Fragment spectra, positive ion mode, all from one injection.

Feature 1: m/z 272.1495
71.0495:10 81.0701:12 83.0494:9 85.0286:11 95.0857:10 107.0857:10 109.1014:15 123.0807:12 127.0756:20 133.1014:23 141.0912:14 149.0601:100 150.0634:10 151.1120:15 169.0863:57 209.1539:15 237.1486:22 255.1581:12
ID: [M+NH4]+ of C13H18O5; best candidate, uncertain: 2-[2-(2-hydroxyethoxy)ethoxy]ethyl benzoate, O=C(OCCOCCOCCO)c1ccccc1. Observed at 2.5 min.
Structure candidates for C13H18O5 [M+NH4]+, most likely first: 2-[2-(2-hydroxyethoxy)ethoxy]ethyl benzoate, O=C(OCCOCCOCCO)c1ccccc1 56%; something else 44%
Assigned peaks: 169.0863 C9H13O3+; 151.1120 C10H15O+; 149.0601 C9H9O2+; 141.0912 C8H13O2+; 133.1014 C10H13+; 127.0756 C7H11O2+; 109.1014 C8H13+; 107.0857 C8H11+; 95.0857 C7H11+; 85.0286 C4H5O2+; 83.0494 C5H7O+; 81.0701 C6H9+; 71.0495 C4H7O+

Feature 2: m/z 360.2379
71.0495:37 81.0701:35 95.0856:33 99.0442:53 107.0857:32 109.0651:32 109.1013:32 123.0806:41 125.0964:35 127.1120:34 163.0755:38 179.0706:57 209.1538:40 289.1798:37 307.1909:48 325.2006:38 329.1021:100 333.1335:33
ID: Likely formula C18H30O6 ([M+NH4]+, ion C18H34NO6+). Observed at 2.7 min.
Assigned peaks: 325.2006 C18H29O5+ loss of H2O + NH3; 307.1909 C18H27O4+ loss of 2 H2O + NH3; 289.1798 C18H25O3+ loss of H9NO3; 209.1538 C13H21O2+; 179.0706 C10H11O3+; 163.0755 C10H11O2+; 127.1120 C8H15O+; 109.1013 C8H13+; 109.0651 C7H9O+; 107.0857 C8H11+; 99.0442 C5H7O2+; 95.0856 C7H11+; 81.0701 C6H9+; 71.0495 C4H7O+

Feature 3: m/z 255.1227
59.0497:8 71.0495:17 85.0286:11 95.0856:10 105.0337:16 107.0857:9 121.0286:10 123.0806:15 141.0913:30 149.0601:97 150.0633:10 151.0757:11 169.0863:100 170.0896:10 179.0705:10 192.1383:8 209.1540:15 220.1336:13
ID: Likely formula C13H18O5 ([M+H]+, ion C13H19O5+). Observed at 2.5 min.
Assigned peaks: 179.0705 C10H11O3+ loss of C3H8O2; 169.0863 C9H13O3+ loss of C4H6O2; 151.0757 C9H11O2+; 149.0601 C9H9O2+; 141.0913 C8H13O2+; 121.0286 C7H5O2+; 107.0857 C8H11+; 105.0337 C7H5O+; 95.0856 C7H11+; 85.0286 C4H5O2+; 71.0495 C4H7O+; 59.0497 C3H7O+

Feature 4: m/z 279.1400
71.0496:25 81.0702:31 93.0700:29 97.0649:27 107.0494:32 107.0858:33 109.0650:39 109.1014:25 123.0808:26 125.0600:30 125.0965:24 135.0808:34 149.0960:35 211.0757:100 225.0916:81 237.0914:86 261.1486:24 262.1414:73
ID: By mass alone: 109.1014 C8H13+, 107.0858 C8H11+, 93.0700 C7H9+, 81.0702 C6H9+. Observed at 2.5 min.

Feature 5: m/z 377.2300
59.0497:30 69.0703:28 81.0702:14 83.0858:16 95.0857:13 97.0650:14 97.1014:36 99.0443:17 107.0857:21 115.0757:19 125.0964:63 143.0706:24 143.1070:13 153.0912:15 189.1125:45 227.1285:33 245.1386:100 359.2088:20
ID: Ion formula probably C22H33O5+. The call may need more than this one scan. Observed at 2.6 min.
Assigned peaks: 245.1386 C12H21O5+; 227.1285 C12H19O4+; 189.1125 C9H17O4+; 153.0912 C9H13O2+; 143.1070 C8H15O2+; 143.0706 C7H11O3+; 115.0757 C6H11O2+; 107.0857 C8H11+; 99.0443 C5H7O2+; 97.1014 C7H13+; 97.0650 C6H9O+; 95.0857 C7H11+; 83.0858 C6H11+; 81.0702 C6H9+; 69.0703 C5H9+; 59.0497 C3H7O+

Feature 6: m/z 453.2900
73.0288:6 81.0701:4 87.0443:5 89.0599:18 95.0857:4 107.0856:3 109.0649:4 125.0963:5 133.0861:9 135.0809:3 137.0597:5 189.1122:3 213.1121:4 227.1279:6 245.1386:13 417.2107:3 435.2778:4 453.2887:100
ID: Tentative formulas, best first: C22H47O5P2+ (score 0.11, explains 92%). By mass alone: 107.0856 C8H11+, 95.0857 C7H11+, 89.0599 C4H9O2+, 87.0443 C4H7O2+, 81.0701 C6H9+, 73.0288 C3H5O2+. Observed at 2.5 min.

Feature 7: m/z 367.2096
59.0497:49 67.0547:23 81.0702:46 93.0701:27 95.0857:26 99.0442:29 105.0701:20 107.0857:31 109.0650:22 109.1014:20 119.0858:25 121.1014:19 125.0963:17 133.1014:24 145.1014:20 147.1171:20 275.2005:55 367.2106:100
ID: Ion formula probably C20H31O6+. A better scan would help confirm this. Observed at 2.7 min.
Assigned peaks: 367.2106 C20H31O6+ (precursor); 275.2005 C18H27O2+ loss of C2H4O4; 147.1171 C11H15+; 145.1014 C11H13+; 133.1014 C10H13+; 119.0858 C9H11+; 109.1014 C8H13+; 109.0650 C7H9O+; 107.0857 C8H11+; 105.0701 C8H9+; 99.0442 C5H7O2+; 95.0857 C7H11+; 93.0701 C7H9+; 81.0702 C6H9+; 67.0547 C5H7+; 59.0497 C3H7O+

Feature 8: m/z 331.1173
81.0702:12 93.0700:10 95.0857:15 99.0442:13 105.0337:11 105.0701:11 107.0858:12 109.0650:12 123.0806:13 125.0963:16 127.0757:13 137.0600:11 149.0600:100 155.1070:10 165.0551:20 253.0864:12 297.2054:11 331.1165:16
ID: Likely formula C18H18O6 ([M+H]+, ion C18H19O6+). A better scan would help confirm this. Observed at 2.5 min.
Assigned peaks: 331.1165 C18H19O6+ (precursor); 253.0864 C16H13O3+ loss of C2H6O3; 165.0551 C9H9O3+; 149.0600 C9H9O2+; 137.0600 C8H9O2+; 127.0757 C7H11O2+; 109.0650 C7H9O+; 107.0858 C8H11+; 105.0701 C8H9+; 105.0337 C7H5O+; 99.0442 C5H7O2+; 95.0857 C7H11+; 93.0700 C7H9+; 81.0702 C6H9+

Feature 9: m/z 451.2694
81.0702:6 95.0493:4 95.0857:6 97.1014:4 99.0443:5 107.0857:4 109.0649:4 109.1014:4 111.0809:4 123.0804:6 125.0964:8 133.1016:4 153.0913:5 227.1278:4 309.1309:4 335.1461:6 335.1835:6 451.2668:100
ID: Ion formula probably C25H39O7+. A better scan would help confirm this. Observed at 2.6 min.
Assigned peaks: 451.2668 C25H39O7+ (precursor); 335.1835 C19H27O5+; 227.1278 C12H19O4+; 153.0913 C9H13O2+; 133.1016 C10H13+; 111.0809 C7H11O+; 109.1014 C8H13+; 109.0649 C7H9O+; 107.0857 C8H11+; 99.0443 C5H7O2+; 97.1014 C7H13+; 95.0857 C7H11+; 95.0493 C6H7O+; 81.0702 C6H9+

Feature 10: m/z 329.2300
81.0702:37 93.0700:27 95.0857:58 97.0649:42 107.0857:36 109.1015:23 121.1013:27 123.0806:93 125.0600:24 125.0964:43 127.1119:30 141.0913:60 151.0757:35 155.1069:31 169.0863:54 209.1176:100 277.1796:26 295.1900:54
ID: Likely formula C18H32O5 ([M+H]+, ion C18H33O5+). Observed at 2.7 min.
Assigned peaks: 295.1900 C17H27O4+ loss of CH6O; 277.1796 C17H25O3+ loss of CH8O2; 169.0863 C9H13O3+; 155.1069 C9H15O2+; 151.0757 C9H11O2+; 141.0913 C8H13O2+; 127.1119 C8H15O+; 125.0600 C7H9O2+; 109.1015 C8H13+; 107.0857 C8H11+; 97.0649 C6H9O+; 95.0857 C7H11+; 93.0700 C7H9+; 81.0702 C6H9+

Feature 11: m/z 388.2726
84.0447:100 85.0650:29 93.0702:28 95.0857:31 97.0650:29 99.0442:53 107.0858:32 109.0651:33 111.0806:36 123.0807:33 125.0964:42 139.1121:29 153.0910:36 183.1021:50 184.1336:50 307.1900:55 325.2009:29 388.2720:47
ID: By mass alone: 107.0858 C8H11+, 95.0857 C7H11+, 93.0702 C7H9+, 84.0447 C4H6NO+. Observed at 2.5 min.

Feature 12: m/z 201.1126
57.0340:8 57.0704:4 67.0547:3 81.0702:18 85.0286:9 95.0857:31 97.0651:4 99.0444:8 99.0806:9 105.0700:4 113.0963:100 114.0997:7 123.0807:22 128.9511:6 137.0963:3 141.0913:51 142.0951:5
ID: Likely formula C10H16O4 ([M+H]+, ion C10H17O4+). Observed at 2.5 min.
Assigned peaks: 141.0913 C8H13O2+ loss of C2H4O2; 113.0963 C7H13O+ loss of C3H4O3; 99.0806 C6H11O+; 99.0444 C5H7O2+; 97.0651 C6H9O+; 95.0857 C7H11+; 85.0286 C4H5O2+; 81.0702 C6H9+; 57.0340 C3H5O+

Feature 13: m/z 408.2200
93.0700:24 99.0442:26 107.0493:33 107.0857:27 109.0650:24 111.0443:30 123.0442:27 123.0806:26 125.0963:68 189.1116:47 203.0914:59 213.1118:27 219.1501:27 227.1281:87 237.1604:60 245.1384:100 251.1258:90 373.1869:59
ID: Ion formula probably C18H34NO9+. Observed at 2.6 min.
Assigned peaks: 373.1869 C18H29O8+ loss of H2O + NH3; 245.1384 C12H21O5+; 227.1281 C12H19O4+; 213.1118 C11H17O4+; 203.0914 C9H15O5+; 189.1116 C9H17O4+; 123.0442 C7H7O2+; 111.0443 C6H7O2+; 109.0650 C7H9O+; 107.0857 C8H11+; 107.0493 C7H7O+; 99.0442 C5H7O2+; 93.0700 C7H9+

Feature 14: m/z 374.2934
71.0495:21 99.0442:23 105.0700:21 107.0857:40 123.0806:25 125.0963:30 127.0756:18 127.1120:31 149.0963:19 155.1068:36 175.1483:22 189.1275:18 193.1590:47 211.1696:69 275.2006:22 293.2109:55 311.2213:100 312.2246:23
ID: By mass alone: 107.0857 C8H11+, 105.0700 C8H9+. Observed at 2.7 min.

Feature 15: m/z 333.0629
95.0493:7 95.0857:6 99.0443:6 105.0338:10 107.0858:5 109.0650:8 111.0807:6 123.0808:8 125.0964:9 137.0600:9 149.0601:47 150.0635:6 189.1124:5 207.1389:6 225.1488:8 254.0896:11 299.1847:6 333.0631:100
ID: [M+Na]+ of C12H14N4O4S; best candidate, uncertain: Sulfadimethoxine, COc1cc(NS(=O)(=O)c2ccc(N)cc2)nc(OC)n1. This ion alone may not settle the call. Observed at 2.5 min.
Assigned peaks: 333.0631 C12H14N4NaO4S+ (precursor); 254.0896 C12H13N3NaO2+ loss of HNO2S; 149.0601 C9H9O2+; 137.0600 C8H9O2+; 111.0807 C7H11O+; 109.0650 C7H9O+; 107.0858 C8H11+; 105.0338 C7H5O+; 99.0443 C5H7O2+; 95.0857 C7H11+; 95.0493 C6H7O+

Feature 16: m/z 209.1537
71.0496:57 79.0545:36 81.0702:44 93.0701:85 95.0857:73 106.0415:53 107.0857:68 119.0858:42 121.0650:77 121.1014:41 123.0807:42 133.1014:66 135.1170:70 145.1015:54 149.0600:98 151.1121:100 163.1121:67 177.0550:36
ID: Likely formula C13H20O2 ([M+H]+, ion C13H21O2+). Observed at 2.7 min.
Assigned peaks: 163.1121 C11H15O+ loss of C2H6O; 151.1121 C10H15O+ loss of C3H6O; 145.1015 C11H13+ loss of C2H8O2; 135.1170 C10H15+ loss of C3H6O2; 133.1014 C10H13+ loss of C3H8O2; 121.0650 C8H9O+ loss of C5H12O; 119.0858 C9H11+ loss of C4H10O2; 107.0857 C8H11+; 106.0415 C7H6O+•; 95.0857 C7H11+; 93.0701 C7H9+; 81.0702 C6H9+; 79.0545 C6H7+; 71.0496 C4H7O+

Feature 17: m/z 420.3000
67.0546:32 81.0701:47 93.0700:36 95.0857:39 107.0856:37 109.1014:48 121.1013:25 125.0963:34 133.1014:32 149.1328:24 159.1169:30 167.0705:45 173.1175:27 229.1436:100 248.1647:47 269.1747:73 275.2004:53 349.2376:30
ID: By mass alone: 159.1169 C12H15+, 149.1328 C11H17+, 133.1014 C10H13+, 109.1014 C8H13+, 107.0856 C8H11+, 95.0857 C7H11+, 93.0700 C7H9+, 81.0701 C6H9+, 67.0546 C5H7+. Observed at 2.7 min.

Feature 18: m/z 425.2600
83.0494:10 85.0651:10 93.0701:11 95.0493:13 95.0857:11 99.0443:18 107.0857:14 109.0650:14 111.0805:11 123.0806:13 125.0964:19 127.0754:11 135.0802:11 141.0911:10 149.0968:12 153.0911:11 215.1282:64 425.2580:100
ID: By mass alone: 149.0968 C10H13O+, 107.0857 C8H11+, 95.0857 C7H11+, 93.0701 C7H9+. Observed at 2.6 min.

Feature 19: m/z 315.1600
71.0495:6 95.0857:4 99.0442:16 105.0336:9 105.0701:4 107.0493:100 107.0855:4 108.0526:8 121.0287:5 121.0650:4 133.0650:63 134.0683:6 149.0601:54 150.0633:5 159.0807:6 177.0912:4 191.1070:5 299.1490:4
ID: [M+H]+ of C19H22O4; probably Platyphyllonol, O=C(CCc1ccc(O)cc1)CC(O)CCc1ccc(O)cc1 or a near isomer. Observed at 2.6 min.
Structure candidates for C19H22O4 [M+H]+, most likely first: Platyphyllonol, O=C(CCc1ccc(O)cc1)CC(O)CCc1ccc(O)cc1 37%; something else 63%
Assigned peaks: 191.1070 C12H15O2+; 177.0912 C11H13O2+; 159.0807 C11H11O+; 149.0601 C9H9O2+; 133.0650 C9H9O+; 121.0287 C7H5O2+; 107.0493 C7H7O+; 105.0336 C7H5O+; 99.0442 C5H7O2+; 71.0495 C4H7O+

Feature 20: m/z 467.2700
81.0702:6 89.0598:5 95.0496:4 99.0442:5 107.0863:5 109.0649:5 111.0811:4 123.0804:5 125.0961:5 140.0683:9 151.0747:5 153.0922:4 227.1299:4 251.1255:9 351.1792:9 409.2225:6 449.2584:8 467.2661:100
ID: Tentative formulas, best first: C19H39N4O9+ (score 0.19, explains 95%). Neutral losses: H2O to 449.2584. By mass alone: 153.0922 C9H13O2+, 111.0811 C7H11O+, 107.0863 C8H11+, 95.0496 C6H7O+, 89.0598 C4H9O2+, 81.0702 C6H9+. Observed at 2.5 min.

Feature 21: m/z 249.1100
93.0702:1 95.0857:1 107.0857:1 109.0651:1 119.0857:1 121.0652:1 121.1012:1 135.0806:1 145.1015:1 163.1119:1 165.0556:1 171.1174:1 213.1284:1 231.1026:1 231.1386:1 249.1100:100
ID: Likely formula C12H18O4 ([M+Na]+, ion C12H18NaO4+). A better scan would help confirm this. Observed at 2.6 min.
Assigned peaks: 249.1100 C12H18NaO4+ (precursor); 165.0556 C9H9O3+ loss of C3H9NaO; 163.1119 C11H15O+ loss of CH3NaO3; 145.1015 C11H13+; 135.0806 C9H11O+; 121.0652 C8H9O+; 119.0857 C9H11+; 109.0651 C7H9O+; 107.0857 C8H11+; 95.0857 C7H11+; 93.0702 C7H9+

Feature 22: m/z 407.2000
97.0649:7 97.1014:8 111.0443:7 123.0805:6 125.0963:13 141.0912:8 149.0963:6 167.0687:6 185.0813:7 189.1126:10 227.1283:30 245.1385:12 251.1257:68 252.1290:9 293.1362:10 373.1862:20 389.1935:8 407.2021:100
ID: By mass alone: 97.1014 C7H13+. Observed at 2.6 min.

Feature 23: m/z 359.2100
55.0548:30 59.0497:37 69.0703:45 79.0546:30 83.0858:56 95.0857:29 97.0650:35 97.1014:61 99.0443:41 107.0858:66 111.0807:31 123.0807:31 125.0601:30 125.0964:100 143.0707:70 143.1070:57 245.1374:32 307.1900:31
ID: By mass alone: 107.0858 C8H11+, 97.1014 C7H13+, 95.0857 C7H11+, 83.0858 C6H11+, 79.0546 C6H7+, 69.0703 C5H9+, 59.0497 C3H7O+, 55.0548 C4H7+. Observed at 2.6 min.

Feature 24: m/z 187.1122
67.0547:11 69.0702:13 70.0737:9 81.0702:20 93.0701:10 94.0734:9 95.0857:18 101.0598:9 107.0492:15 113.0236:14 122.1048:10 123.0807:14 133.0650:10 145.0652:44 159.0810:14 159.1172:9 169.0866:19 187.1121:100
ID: Composition C13H15O+; not identified further. A better scan would help confirm this. Observed at 2.5 min.
Assigned peaks: 187.1121 C13H15O+ (precursor); 159.1172 C12H15+ loss of CO; 159.0810 C11H11O+ loss of C2H4; 145.0652 C10H9O+ loss of C3H6; 133.0650 C9H9O+ loss of C4H6; 107.0492 C7H7O+ loss of C6H8; 95.0857 C7H11+ loss of C6H4O; 93.0701 C7H9+ loss of C6H6O; 81.0702 C6H9+; 69.0702 C5H9+; 67.0547 C5H7+

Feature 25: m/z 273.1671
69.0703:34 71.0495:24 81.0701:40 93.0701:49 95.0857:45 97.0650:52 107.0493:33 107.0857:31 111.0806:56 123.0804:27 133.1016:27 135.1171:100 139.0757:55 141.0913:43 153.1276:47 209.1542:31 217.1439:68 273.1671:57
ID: Tentative formulas, best first: C12H26NaO5+ (score 0.34, explains 92%). By mass alone: 135.1171 C10H15+, 133.1016 C10H13+, 107.0857 C8H11+, 95.0857 C7H11+, 93.0701 C7H9+, 81.0701 C6H9+, 69.0703 C5H9+. Observed at 2.6 min.

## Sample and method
Source: Homo sapiens
Instrument: Q Exactive
Study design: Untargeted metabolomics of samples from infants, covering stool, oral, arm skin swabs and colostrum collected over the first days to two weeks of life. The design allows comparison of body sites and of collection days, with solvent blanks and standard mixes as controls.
Time: day 4
Material: arm skin swab
Extract: ethanol-water (9:1)
Method: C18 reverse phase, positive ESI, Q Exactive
Keywords: SEED, untargeted metabolomics, fecal
